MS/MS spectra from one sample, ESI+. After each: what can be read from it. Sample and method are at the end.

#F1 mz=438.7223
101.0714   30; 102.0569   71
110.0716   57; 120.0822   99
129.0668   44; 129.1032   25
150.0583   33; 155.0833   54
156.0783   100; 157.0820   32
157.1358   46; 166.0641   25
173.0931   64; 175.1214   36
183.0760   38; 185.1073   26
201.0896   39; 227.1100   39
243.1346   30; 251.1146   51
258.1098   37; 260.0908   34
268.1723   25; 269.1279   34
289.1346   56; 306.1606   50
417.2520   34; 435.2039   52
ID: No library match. No confident formula. Small ions: 129.1032 C6H13N2O+, 101.0714 C4H9N2O+. It comes off at 198 s.

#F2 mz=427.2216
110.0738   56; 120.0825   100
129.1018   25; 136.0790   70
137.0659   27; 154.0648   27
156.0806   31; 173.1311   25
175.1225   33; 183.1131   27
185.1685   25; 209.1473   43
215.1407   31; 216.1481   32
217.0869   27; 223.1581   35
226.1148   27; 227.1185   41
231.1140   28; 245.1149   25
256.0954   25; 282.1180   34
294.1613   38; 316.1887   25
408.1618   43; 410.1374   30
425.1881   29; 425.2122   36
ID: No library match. No confident formula. Small ions: 156.0806 C11H10N+. It comes off at 204 s.

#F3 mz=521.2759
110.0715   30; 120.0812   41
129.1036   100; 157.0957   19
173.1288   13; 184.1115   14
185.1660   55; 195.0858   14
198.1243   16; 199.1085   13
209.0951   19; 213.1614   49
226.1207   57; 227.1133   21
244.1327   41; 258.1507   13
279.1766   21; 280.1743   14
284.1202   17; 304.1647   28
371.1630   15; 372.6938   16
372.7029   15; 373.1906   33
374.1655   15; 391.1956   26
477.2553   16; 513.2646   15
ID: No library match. No confident formula. Small ions: 120.0812 C8H10N+. Possible markers: 120.0812 (phenylalanine immonium). It comes off at 192 s.

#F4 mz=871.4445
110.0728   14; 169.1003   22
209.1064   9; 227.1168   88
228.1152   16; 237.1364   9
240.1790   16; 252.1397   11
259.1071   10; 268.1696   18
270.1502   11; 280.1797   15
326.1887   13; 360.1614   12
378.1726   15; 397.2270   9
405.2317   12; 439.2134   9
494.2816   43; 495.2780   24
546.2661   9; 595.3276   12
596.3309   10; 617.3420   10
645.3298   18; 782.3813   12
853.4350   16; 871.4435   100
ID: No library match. No confident formula. Mass differences fit H2O to 853.4350. It comes off at 205 s.

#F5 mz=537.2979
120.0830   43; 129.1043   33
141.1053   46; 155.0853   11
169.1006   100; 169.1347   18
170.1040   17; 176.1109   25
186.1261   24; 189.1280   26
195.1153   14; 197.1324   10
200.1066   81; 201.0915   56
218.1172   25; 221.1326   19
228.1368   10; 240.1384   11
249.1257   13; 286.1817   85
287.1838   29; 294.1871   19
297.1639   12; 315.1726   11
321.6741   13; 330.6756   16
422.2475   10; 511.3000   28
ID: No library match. Formula candidates: C28H45N2O6S+ (77% of fragment height). Small ions: 169.1006 C13H13+, 155.0853 C12H11+. It comes off at 214 s.

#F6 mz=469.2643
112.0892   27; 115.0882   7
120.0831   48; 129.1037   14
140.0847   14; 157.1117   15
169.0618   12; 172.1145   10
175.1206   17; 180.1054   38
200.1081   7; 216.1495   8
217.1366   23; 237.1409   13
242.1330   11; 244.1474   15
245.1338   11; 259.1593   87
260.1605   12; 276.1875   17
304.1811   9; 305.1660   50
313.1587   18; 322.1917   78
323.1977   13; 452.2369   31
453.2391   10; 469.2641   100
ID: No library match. No confident formula. Mass differences fit NH3 to 452.2369. It comes off at 208 s.

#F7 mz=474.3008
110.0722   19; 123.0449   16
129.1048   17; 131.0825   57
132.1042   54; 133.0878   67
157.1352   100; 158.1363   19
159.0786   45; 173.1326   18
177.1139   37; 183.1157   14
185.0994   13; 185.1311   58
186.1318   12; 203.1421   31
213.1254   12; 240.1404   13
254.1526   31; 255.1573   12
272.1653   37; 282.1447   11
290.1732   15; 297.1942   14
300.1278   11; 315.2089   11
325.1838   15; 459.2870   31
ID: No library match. No confident formula. Small ions: 173.1326 C13H17+, 123.0449 C7H7O2+. It comes off at 217 s.

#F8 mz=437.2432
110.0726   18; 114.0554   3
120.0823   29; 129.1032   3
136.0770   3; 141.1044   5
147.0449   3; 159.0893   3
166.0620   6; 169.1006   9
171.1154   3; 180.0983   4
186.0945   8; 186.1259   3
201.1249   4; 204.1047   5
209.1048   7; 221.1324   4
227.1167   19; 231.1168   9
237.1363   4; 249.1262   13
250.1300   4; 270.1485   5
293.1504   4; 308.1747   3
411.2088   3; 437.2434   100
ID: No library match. No confident formula. Small ions: 169.1006 C13H13+, 129.1032 C6H13N2O+, 114.0554 C5H8NO2+. It comes off at 208 s.

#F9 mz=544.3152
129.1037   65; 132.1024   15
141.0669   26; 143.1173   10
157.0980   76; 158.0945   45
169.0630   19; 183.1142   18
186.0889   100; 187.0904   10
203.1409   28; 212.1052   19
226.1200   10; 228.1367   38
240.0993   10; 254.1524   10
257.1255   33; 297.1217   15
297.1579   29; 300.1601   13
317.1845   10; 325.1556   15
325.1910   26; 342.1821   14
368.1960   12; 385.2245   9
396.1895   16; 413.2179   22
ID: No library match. No confident formula. Small ions: 132.1024 C6H14NO2+. It comes off at 194 s.

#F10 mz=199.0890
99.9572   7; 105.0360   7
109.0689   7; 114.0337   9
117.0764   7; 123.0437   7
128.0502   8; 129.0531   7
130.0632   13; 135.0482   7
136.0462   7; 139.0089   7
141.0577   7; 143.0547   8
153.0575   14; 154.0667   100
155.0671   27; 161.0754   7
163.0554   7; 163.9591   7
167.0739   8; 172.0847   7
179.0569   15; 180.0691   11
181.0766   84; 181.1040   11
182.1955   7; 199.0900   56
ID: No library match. No confident formula. Mass differences fit CH3NO to 154.0667. Small ions: 128.0502 C9H6N+. It comes off at 197 s.

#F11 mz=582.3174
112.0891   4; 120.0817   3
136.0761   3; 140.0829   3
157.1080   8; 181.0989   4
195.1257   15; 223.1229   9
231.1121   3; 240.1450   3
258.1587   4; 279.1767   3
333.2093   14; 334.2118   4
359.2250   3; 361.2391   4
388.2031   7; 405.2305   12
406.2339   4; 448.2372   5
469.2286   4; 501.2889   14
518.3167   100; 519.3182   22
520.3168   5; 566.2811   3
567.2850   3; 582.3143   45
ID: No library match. Formula candidates: C32H44N3O7+ (94% of fragment height). It comes off at 201 s.

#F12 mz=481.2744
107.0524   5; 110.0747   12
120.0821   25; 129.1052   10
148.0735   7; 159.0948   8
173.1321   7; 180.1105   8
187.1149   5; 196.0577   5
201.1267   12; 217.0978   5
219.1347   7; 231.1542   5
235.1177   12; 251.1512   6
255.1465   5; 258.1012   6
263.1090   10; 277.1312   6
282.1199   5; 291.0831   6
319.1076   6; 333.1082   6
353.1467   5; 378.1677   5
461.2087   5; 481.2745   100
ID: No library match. No confident formula. Small ions: 173.1321 C13H17+. It comes off at 221 s.

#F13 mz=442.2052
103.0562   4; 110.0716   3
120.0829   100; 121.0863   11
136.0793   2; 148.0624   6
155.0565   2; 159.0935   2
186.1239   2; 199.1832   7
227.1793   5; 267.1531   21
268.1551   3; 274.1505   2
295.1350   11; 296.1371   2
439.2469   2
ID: Tentative composition C21H32NO9+. This ion alone may not settle the call. Some main peaks are unassigned, so the spectrum may be mixed. It comes off at 206 s.

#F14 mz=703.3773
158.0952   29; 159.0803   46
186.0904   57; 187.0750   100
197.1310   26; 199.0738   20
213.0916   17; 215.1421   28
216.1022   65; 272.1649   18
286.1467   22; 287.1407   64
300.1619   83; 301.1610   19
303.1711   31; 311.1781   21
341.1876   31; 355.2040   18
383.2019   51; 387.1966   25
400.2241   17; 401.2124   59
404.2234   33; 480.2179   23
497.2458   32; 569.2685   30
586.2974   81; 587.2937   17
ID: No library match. Formula candidates: C37H55N2O11+ (100% of fragment height). It comes off at 214 s.

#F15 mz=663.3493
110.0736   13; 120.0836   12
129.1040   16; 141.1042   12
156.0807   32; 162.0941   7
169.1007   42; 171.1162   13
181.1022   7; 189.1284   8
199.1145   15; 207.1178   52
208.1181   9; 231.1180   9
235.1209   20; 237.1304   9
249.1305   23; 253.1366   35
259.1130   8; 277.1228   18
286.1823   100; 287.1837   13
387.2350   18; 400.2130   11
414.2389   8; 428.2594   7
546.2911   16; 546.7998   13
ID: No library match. No confident formula. Small ions: 171.1162 C13H15+, 169.1007 C13H13+, 156.0807 C11H10N+. It comes off at 231 s.

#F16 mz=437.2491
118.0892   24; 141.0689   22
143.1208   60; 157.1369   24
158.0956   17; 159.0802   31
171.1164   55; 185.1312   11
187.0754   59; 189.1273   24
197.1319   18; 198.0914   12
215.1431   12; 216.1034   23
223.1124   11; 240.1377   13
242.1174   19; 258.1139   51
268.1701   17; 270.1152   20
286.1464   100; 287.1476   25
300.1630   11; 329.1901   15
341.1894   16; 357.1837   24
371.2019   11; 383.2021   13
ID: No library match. No confident formula. Small ions: 171.1164 C13H15+. It comes off at 230 s.

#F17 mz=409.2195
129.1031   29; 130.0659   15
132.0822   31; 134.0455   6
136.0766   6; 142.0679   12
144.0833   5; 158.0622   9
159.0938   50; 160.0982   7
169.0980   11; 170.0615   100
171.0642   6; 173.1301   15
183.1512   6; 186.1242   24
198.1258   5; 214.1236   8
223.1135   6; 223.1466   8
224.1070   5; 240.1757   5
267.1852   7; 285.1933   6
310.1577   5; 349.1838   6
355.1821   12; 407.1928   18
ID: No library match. No confident formula. Small ions: 136.0766 C8H10NO+, 130.0659 C9H8N+, 129.1031 C6H13N2O+. It comes off at 195 s.

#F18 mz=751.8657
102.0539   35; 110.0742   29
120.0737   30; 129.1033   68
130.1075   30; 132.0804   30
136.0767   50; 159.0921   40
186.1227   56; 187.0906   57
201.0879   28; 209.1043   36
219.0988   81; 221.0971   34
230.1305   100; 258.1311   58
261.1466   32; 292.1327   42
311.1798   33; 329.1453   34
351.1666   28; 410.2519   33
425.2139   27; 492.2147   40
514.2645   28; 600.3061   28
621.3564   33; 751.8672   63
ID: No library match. No confident formula. Small ions: 132.0804 C9H10N+, 129.1033 C6H13N2O+, 102.0539 C4H8NO2+. It comes off at 197 s.

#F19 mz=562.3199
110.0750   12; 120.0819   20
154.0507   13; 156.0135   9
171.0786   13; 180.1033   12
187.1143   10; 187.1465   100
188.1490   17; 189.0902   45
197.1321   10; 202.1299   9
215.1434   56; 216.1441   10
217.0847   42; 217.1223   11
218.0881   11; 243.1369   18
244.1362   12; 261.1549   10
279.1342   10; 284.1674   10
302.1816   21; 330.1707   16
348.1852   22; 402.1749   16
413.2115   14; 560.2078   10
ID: Ion C26H45N5NaO7+, likely [M+Na]+ of C26H45N5O7; structure open. This ion alone may not settle the call. Estimated probability 0.71. It comes off at 216 s.
Annotated peaks: 154.0507 C7H8NO3+; 189.0902 C12H13O2+; 197.1321 C15H17+; 215.1434 C15H19O+; 217.1223 C14H17O2+; 244.1362 C7H19N5NaO3+; 330.1707 C19H24NO4+; 402.1749 C17H25N5NaO5+ (loss of C9H20O2)

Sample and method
Listed for the study as a whole: Homo sapiens, Rattus norvegicus
Mass spectrometer: maXis
Preparation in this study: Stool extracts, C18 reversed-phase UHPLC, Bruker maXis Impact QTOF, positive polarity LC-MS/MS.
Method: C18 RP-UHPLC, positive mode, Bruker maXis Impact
Material: stool
Project: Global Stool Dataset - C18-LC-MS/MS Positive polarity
Keywords: Stool
Repository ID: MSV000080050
